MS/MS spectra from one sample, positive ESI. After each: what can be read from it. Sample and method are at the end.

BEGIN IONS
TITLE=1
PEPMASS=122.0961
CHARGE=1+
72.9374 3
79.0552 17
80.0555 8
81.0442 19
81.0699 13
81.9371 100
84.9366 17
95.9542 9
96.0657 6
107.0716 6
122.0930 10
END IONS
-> Ion formula C8H12N+; adduct and structure open. A better scan would help confirm this. Much of the strong signal is not assigned to this ion. Eluted at 4.6 min.

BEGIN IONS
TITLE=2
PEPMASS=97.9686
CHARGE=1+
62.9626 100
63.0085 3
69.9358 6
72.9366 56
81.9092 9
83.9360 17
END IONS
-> Reads as inorganic or metal-containing ion. Estimated probability 0.80. Eluted at 4.7 min.

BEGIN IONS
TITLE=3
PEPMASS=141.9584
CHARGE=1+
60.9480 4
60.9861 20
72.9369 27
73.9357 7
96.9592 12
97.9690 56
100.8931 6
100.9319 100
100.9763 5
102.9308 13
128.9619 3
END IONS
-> Reads as inorganic or metal-containing ion. Estimated probability 0.80. Eluted at 4.6 min.

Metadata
Species: Homo sapiens
Acquired on: 6540 Q-TOF LC/MS
Study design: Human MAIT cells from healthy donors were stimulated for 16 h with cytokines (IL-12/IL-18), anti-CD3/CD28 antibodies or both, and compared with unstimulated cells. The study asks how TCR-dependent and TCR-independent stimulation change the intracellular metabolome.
Time: 16 h
Material: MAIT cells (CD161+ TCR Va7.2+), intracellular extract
Treatment: unstimulated control
Dataset: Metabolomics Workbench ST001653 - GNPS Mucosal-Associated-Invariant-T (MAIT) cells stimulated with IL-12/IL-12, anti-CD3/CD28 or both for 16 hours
